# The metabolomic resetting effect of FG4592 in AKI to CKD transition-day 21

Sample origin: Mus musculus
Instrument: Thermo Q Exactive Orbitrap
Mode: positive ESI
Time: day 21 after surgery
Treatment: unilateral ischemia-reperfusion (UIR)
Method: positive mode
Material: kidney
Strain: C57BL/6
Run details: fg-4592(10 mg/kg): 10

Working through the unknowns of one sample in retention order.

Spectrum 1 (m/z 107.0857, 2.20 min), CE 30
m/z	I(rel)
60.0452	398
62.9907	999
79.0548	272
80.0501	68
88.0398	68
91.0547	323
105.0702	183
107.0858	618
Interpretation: Composition C8H11+; not identified further. The spectrum may be mixed.

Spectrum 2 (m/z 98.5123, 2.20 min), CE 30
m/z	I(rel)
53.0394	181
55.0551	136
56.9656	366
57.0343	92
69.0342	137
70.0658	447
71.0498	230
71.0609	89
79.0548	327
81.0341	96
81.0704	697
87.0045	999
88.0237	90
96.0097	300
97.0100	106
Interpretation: No confident formula. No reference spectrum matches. The spectrum may be mixed.

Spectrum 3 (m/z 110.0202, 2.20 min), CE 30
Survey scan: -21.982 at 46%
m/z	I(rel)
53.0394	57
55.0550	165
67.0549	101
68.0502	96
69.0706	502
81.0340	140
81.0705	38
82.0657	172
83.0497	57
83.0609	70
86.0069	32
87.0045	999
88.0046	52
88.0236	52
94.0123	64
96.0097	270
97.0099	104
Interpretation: No confident formula. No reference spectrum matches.

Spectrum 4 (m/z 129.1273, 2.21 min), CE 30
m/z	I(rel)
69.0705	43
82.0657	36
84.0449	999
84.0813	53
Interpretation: Tentative composition C8H17O+. This ion alone may not settle the call. Some main peaks are unassigned, so the spectrum may be mixed. The spectrum may be mixed.

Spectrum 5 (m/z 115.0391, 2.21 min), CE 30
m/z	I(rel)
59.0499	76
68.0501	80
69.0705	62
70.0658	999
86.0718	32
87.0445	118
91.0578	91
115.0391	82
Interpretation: Small ions: 87.0445 C4H7O2+. No confident formula. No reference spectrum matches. The spectrum may be mixed.

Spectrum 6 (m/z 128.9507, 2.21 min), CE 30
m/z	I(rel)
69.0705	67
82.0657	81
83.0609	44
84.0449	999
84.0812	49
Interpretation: No confident formula. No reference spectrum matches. The spectrum may be mixed.

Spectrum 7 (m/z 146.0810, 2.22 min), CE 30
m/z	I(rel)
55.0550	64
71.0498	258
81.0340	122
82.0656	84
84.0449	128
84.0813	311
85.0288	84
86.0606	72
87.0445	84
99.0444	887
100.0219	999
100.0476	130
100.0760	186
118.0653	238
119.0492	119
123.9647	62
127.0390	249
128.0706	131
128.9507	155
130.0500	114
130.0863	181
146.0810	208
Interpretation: Composition C6H12NO3+; not identified further. Confidence 0.98. The spectrum may be mixed.
Peaks: m/z 146.0810 precursor; m/z 130.0500 C5H8NO3+ (CH4 lost); m/z 128.0706 C6H10NO2+ (H2O lost); m/z 100.0760 C5H10NO+ (CH2O2 lost); m/z 99.0444 C5H7O2+ (CH5NO lost); m/z 87.0445 C4H7O2+ (C2H5NO lost); m/z 86.0606 C4H8NO+ (C2H4O2 lost); m/z 85.0288 C4H5O2+ (C2H7NO lost); m/z 84.0813 C5H10N+ (CH2O3 lost); m/z 84.0449 C4H6NO+ (C2H6O2 lost); m/z 82.0656 C5H8N+ (CH2O2 + H2O lost); m/z 81.0340 C5H5O+ (CH7NO2 lost); m/z 71.0498 C4H7O+ (C2H5NO2 lost); m/z 55.0550 C4H7+ (C2H5NO3 lost)

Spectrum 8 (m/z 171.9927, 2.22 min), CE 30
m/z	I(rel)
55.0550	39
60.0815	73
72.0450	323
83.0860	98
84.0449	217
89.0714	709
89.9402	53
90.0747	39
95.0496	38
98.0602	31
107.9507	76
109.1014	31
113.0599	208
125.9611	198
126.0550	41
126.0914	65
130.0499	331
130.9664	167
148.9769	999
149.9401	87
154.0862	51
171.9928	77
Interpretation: Likely inorganic or metal-containing ion. This scan alone may not settle the call. Confidence 0.78. The spectrum may be mixed.
